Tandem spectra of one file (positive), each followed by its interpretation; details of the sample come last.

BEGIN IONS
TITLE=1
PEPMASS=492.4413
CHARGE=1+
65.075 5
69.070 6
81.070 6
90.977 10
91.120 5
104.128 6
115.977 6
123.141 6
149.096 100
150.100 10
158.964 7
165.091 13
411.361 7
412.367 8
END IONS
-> Tentative formulas, best first: C31H58NO3+ (score 0.68, explains 47%). Assuming C31H58NO3+: fragment formulas: 411.361 C29H47O+, 165.091 C10H13O2+, 149.096 C10H13O+, 81.070 C6H9+, 69.070 C5H9+. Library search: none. It comes off at 413 s.

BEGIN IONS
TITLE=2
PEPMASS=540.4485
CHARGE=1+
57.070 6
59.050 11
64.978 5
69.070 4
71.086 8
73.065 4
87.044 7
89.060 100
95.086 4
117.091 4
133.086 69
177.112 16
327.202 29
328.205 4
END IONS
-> Tentatively CCCCCCCCCCCCCCOCCOCCOCCOCCOCCOCCOCCO or a related isomer (C28H58O8, [M+NH4]+). Class: Organooxygen compounds. It comes off at 397 s.
Possible structures for C28H58O8 [M+NH4]+ (probability): CCCCCCCCCCCCCCOCCOCCOCCOCCOCCOCCOCCO (59%); not listed (41%)
Peak formulas, by exact mass: 57.070 = C4H9+; 59.050 = C3H7O+; 69.070 = C5H9+; 71.086 = C5H11+; 73.065 = C4H9O+; 87.044 = C4H7O2+; 117.091 = C6H13O2+; 327.202 = C14H31O8+

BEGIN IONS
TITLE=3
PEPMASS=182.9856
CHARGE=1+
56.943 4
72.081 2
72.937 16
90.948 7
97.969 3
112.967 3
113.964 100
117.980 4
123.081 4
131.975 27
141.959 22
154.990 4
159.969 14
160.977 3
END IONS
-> Likely inorganic or metal-containing ion. It comes off at 387 s.

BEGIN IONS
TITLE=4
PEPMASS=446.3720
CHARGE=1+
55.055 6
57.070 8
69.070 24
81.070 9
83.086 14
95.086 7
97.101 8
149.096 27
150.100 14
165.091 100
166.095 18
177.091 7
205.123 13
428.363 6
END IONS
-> Likely formula C29H48O3 ([M+H]+, ion C29H49O3+). The selected precursor is its M+1 isotope peak. It comes off at 408 s.

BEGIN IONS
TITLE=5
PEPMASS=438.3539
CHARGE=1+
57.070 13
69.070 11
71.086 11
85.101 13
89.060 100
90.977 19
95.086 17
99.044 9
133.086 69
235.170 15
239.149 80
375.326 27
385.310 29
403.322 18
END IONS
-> By mass alone: 133.086 C6H13O3+, 99.044 C5H7O2+, 95.086 C7H11+, 89.060 C4H9O2+, 85.101 C6H13+, 71.086 C5H11+, 69.070 C5H9+, 57.070 C4H9+. Commonly read as 133.086 (polyethylene glycol unit), 89.060 (polyethylene glycol unit), though other structures fit. Formula: undetermined. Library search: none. It comes off at 412 s.

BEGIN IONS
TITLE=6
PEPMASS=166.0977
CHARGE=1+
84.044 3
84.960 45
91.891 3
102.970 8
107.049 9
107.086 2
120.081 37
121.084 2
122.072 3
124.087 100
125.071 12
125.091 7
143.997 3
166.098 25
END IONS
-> Likely formula C8H11N3O ([M+H]+, ion C8H12N3O+). It comes off at 389 s.
Peak formulas, by exact mass: 107.049 = C7H7O+ (loss of CH5N3); 124.087 = C6H10N3+ (loss of C2H2O); 125.071 = C6H9N2O+ (loss of C2H3N); 166.098 = precursor

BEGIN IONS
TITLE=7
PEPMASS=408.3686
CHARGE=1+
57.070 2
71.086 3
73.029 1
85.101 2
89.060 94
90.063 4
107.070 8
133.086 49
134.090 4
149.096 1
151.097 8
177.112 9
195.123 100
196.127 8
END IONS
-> Tentatively 2-[2-[2-(2-tetradecoxyethoxy)ethoxy]ethoxy]ethanol, CCCCCCCCCCCCCCOCCOCCOCCOCCO or a related isomer (C22H46O5, [M+NH4]+). It comes off at 398 s.
Possible structures for C22H46O5 [M+NH4]+ (probability): 2-[2-[2-(2-tetradecoxyethoxy)ethoxy]ethoxy]ethanol, CCCCCCCCCCCCCCOCCOCCOCCOCCO (64%); not listed (36%)
Peak formulas, by exact mass: 107.070 = C4H11O3+; 151.097 = C6H15O4+; 195.123 = C8H19O5+

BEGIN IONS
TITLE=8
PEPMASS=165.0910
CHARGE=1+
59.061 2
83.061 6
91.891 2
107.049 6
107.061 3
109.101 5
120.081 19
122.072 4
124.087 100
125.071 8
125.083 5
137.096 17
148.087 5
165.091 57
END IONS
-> Precursor loses CO to 137.096. By mass alone: 148.087 C8H10N3+, 137.096 C9H13O+, 125.071 C6H9N2O+, 124.087 C6H10N3+, 120.081 C8H10N+, 107.049 C7H7O+. Commonly read as 120.081 (phenylalanine immonium), though other structures fit. Formula: undetermined. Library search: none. It comes off at 410 s.

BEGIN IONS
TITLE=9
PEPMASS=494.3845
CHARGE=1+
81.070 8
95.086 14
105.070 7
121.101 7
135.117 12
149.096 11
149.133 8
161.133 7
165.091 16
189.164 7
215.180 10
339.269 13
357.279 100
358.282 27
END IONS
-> Likely formula C29H48O5 ([M+NH4]+, ion C29H52NO5+). Much of the strong signal is not assigned to this ion. It comes off at 389 s.

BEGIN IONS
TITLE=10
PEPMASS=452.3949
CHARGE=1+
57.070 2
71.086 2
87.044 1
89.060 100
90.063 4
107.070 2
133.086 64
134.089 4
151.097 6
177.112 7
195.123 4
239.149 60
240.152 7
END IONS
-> Likely CCCCCCCCCCCCCCOCCOCCOCCOCCOCCO or a close isomer (C24H50O6, [M+NH4]+). Class: Organooxygen compounds. It comes off at 397 s.
Possible structures for C24H50O6 [M+NH4]+ (probability): CCCCCCCCCCCCCCOCCOCCOCCOCCOCCO (75%); not listed (25%)
Peak formulas, by exact mass: 151.097 = C6H15O4+; 239.149 = C10H23O6+

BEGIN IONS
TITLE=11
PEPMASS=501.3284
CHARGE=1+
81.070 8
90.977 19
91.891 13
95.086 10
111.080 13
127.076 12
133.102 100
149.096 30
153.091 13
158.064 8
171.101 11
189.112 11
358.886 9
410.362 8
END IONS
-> By mass alone: 149.096 C10H13O+, 133.102 C10H13+, 127.076 C7H11O2+, 111.080 C7H11O+, 95.086 C7H11+, 81.070 C6H9+. Tentative formulas, best first: C23H49O11+ (score 0.18, explains 57%). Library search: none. It comes off at 388 s.

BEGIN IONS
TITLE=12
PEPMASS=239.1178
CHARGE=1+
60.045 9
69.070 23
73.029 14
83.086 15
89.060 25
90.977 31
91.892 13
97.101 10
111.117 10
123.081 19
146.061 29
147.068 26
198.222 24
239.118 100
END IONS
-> Tentative composition C15H15N2O+. The call may need more than this one scan. It comes off at 395 s.

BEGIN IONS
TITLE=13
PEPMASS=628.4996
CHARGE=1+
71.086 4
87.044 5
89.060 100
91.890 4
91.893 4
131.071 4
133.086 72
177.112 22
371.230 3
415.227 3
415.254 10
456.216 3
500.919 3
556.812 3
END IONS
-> Tentatively CCCCCCCCCCCCCCOCCOCCOCCOCCOCCOCCOCCOCCOCCO or a related isomer (C32H66O10, [M+NH4]+). Class: Organooxygen compounds. It comes off at 392 s.
Possible structures for C32H66O10 [M+NH4]+ (probability): CCCCCCCCCCCCCCOCCOCCOCCOCCOCCOCCOCCOCCOCCO (65%); not listed (35%)
Peak formulas, by exact mass: 87.044 = C4H7O2+; 89.060 = C4H9O2+; 131.071 = C6H11O3+; 133.086 = C6H13O3+; 177.112 = C8H17O4+; 415.254 = C18H39O10+

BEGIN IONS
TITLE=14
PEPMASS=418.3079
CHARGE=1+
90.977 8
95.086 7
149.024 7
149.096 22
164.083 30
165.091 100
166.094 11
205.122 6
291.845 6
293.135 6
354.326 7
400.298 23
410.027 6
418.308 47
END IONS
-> Precursor loses H2O to 400.298. Tentative formulas, best first: C24H40N3O3+ (score 0.51, explains 54%); C22H45NO4P+ (score 0.36, explains 58%). Top candidate: [M+H]+ of C24H39N3O3. Assuming C24H40N3O3+: fragment formulas: 400.298 C24H38N3O2+, 205.122 C13H17O2+, 165.091 C10H13O2+, 149.096 C10H13O+, 149.024 C8H5O3+, 95.086 C7H11+. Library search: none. It comes off at 393 s.

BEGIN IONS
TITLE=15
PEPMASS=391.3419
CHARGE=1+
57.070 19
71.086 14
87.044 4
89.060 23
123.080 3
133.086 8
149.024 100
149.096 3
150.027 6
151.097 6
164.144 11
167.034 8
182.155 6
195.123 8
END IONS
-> Tentative composition C22H47O5+. It comes off at 401 s.

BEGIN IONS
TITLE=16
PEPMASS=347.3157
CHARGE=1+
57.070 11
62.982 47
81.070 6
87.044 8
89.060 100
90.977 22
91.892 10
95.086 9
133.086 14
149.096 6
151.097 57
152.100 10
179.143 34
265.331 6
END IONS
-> Tentatively 2-[2-(2-tetradecoxyethoxy)ethoxy]ethanol, CCCCCCCCCCCCCCOCCOCCOCCO or a related isomer (C20H42O4, [M+H]+). Class: Organooxygen compounds. It comes off at 402 s.
Possible structures for C20H42O4 [M+H]+ (probability): 2-[2-(2-tetradecoxyethoxy)ethoxy]ethanol, CCCCCCCCCCCCCCOCCOCCOCCO (68%); not listed (32%)
Peak formulas, by exact mass: 57.070 = C4H9+; 81.070 = C6H9+; 87.044 = C4H7O2+; 95.086 = C7H11+; 151.097 = C6H15O4+ (loss of C14H28); 179.143 = C12H19O+ (loss of C8H24O3)

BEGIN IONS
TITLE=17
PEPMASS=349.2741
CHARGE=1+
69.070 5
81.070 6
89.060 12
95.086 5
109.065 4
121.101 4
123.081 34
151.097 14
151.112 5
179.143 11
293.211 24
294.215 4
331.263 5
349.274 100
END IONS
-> Likely formula C22H36O3 ([M+H]+, ion C22H37O3+). It comes off at 404 s.
Possible structures for C22H36O3 [M+H]+ (probability): 12,15-Epoxy-13,14-dimethyleicosa-10,12,14-trienoic acid, CCCCCc1oc(C=CCCCCCCCCC(=O)O)c(C)c1C (29%); not listed (71%)
Peak formulas, by exact mass: 69.070 = C5H9+; 81.070 = C6H9+; 95.086 = C7H11+; 109.065 = C7H9O+; 121.101 = C9H13+; 123.081 = C8H11O+; 151.112 = C10H15O+ (loss of C12H22O2); 179.143 = C12H19O+ (loss of C10H18O2); 293.211 = C18H29O3+ (loss of C4H8); 331.263 = C22H35O2+ (loss of H2O); 349.274 = precursor

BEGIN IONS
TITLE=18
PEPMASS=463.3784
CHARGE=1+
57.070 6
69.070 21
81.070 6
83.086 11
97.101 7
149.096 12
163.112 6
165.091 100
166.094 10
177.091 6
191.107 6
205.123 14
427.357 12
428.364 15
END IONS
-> Tentatively Cc1c(C)c2c(c(C)c1O)CCC(C)(CCCC(C)CCCC(C)(O)CCCC(C)(C)O)O2 or a related isomer (C29H50O4, [M+H]+). It comes off at 409 s.
Possible structures for C29H50O4 [M+H]+ (probability): Cc1c(C)c2c(c(C)c1O)CCC(C)(CCCC(C)CCCC(C)(O)CCCC(C)(C)O)O2 (15%); Cc1c(C)c2c(c(C)c1O)CCC(C)(CCCC(C)CC(O)CC(C)CCCC(C)(C)O)O2 (5%); not listed (80%)
Peak formulas, by exact mass: 57.070 = C4H9+; 69.070 = C5H9+; 81.070 = C6H9+; 83.086 = C6H11+; 97.101 = C7H13+; 149.096 = C10H13O+; 163.112 = C11H15O+; 165.091 = C10H13O2+; 177.091 = C11H13O2+; 191.107 = C12H15O2+; 205.123 = C13H17O2+; 427.357 = C29H47O2+ (loss of 2 H2O)

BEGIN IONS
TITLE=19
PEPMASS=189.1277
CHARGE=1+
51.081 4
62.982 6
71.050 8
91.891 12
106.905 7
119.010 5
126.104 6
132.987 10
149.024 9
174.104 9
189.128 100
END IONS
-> Tentative composition C13H17O+. A better scan would help confirm this. It comes off at 397 s.

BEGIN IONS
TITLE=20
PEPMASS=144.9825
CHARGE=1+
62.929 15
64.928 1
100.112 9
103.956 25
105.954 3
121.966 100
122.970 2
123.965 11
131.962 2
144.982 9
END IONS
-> Likely inorganic or metal-containing ion. It comes off at 405 s.

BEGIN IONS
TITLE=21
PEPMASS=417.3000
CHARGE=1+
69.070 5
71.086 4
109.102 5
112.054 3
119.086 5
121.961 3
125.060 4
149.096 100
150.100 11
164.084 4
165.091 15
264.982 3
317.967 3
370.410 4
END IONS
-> Likely formula C26H40O4 ([M+H]+, ion C26H41O4+). It comes off at 403 s.
Possible structures for C26H40O4 [M+H]+ (probability): Cc1c(C)c2c(c(C)c1OCC(=O)O)CCC(C)(C=CCC(C)CCCC(C)C)O2 (21%); CC(=CCCCCC(C)C(=O)O)CCCC1(C)CCc2c(C)c(O)c(C)c(C)c2O1 (6%); CC(C)=CCCC(C)=CCOCCOCC1(C)CCc2c(C)c(O)c(C)c(C)c2O1 (5%); not listed (68%)
Peak formulas, by exact mass: 69.070 = C5H9+; 71.086 = C5H11+; 109.102 = C8H13+; 119.086 = C9H11+; 125.060 = C7H9O2+; 149.096 = C10H13O+; 165.091 = C10H13O2+

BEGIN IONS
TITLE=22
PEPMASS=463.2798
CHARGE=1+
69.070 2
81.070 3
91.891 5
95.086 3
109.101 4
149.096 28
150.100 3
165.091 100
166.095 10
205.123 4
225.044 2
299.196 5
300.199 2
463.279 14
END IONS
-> By mass alone: 149.096 C10H13O+. Tentative formulas, best first: C25H39N2O6+ (score 0.21, explains 83%). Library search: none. It comes off at 392 s.

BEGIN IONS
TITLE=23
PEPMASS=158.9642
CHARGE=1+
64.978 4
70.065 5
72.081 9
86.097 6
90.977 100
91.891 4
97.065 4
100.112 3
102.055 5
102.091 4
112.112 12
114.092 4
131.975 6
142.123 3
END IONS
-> Likely inorganic or metal-containing ion. A better scan would help confirm this. It comes off at 390 s.

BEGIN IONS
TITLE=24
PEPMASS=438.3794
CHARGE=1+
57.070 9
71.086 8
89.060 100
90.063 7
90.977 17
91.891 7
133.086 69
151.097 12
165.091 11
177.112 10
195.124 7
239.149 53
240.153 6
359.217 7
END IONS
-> Likely formula C23H48O6 ([M+NH4]+, ion C23H52NO6+). Class: Organooxygen compounds. It comes off at 405 s.
Possible structures for C23H48O6 [M+NH4]+ (probability): 2-[2-[2-[2-(2-tridecoxyethoxy)ethoxy]ethoxy]ethoxy]ethanol, CCCCCCCCCCCCCOCCOCCOCCOCCOCCO (13%); CCCCCCCCCCCC(C)OCCOCCOCCOCCOCCO (in silico) (8%); CCCCCCCC(CCCCC)OCCOCCOCCOCCOCCO (3%); not listed (76%)
Peak formulas, by exact mass: 57.070 = C4H9+; 71.086 = C5H11+; 151.097 = C6H15O4+; 165.091 = C10H13O2+; 195.124 = C8H19O5+; 239.149 = C10H23O6+ (loss of C13H29N)

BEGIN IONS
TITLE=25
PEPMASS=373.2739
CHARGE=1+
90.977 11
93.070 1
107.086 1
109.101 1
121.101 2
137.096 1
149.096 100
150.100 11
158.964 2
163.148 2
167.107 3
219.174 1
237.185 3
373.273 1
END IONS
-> Likely formula C24H36O3 ([M+H]+, ion C24H37O3+). It comes off at 409 s.
Peak formulas, by exact mass: 149.096 = C10H13O+; 373.273 = precursor

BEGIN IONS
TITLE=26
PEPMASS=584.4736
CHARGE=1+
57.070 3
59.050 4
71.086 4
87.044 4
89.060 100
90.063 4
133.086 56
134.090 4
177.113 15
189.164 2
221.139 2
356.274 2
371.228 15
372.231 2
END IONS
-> Tentatively CCCCCCCCCCCCCCOCCOCCOCCOCCOCCOCCOCCOCCO or a related isomer (C30H62O9, [M+NH4]+). It comes off at 394 s.
Possible structures for C30H62O9 [M+NH4]+ (probability): CCCCCCCCCCCCCCOCCOCCOCCOCCOCCOCCOCCOCCO (59%); not listed (41%)
Peak formulas, by exact mass: 89.060 = C4H9O2+; 133.086 = C6H13O3+; 177.113 = C8H17O4+; 371.228 = C16H35O9+

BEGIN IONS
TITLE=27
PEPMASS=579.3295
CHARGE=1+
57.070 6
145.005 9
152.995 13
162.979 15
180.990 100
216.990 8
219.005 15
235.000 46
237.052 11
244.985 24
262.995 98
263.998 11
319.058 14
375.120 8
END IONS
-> Likely formula C28H51O10P ([M+H]+, ion C28H52O10P+). It comes off at 405 s.
Possible structures for C28H51O10P [M+H]+ (probability): CCCCOC(=O)CC(C(=O)OCCCC)P(=O)(OCCCC)C(CC(=O)OCCCC)C(=O)OCCCC (in silico) (18%); not listed (82%)
Peak formulas, by exact mass: 57.070 = C4H9+; 145.005 = C5H6O3P+; 152.995 = C3H6O5P+; 162.979 = C4H4O5P+; 180.990 = C4H6O6P+; 216.990 = C7H6O6P+; 219.005 = C7H8O6P+; 235.000 = C7H8O7P+; 237.052 = C8H14O6P+; 244.985 = C8H6O7P+; 262.995 = C8H8O8P+

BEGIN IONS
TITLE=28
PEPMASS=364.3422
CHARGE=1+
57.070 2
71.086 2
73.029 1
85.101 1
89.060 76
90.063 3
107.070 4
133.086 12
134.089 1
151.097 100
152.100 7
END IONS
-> Tentatively 2-[2-(2-tetradecoxyethoxy)ethoxy]ethanol, CCCCCCCCCCCCCCOCCOCCOCCO or a related isomer (C20H42O4, [M+NH4]+). Class: Organooxygen compounds. It comes off at 400 s.
Possible structures for C20H42O4 [M+NH4]+ (probability): 2-[2-(2-tetradecoxyethoxy)ethoxy]ethanol, CCCCCCCCCCCCCCOCCOCCOCCO (59%); not listed (41%)
Peak formulas, by exact mass: 107.070 = C4H11O3+; 151.097 = C6H15O4+

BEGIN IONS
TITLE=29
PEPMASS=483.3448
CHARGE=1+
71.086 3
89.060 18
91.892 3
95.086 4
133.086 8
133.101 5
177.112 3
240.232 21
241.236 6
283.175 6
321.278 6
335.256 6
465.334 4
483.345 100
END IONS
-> Likely formula C29H48O4 ([M+Na]+, ion C29H48NaO4+). Class: Prenol lipids. Another ion of the same compound would help confirm this. It comes off at 401 s.
Peak formulas, by exact mass: 71.086 = C5H11+; 95.086 = C7H11+; 133.101 = C10H13+; 321.278 = C19H38NaO2+ (loss of C10H10O2); 335.256 = C19H36NaO3+ (loss of C10H12O); 465.334 = C29H46NaO3+ (loss of H2O); 483.345 = precursor

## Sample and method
Sample origin: Homo sapiens
Mass spectrometer: Q Exactive
Study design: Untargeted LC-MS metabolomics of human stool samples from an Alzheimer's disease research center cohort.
Sample metadata: material: stool
Study: U19 Stanford ADRC Samples
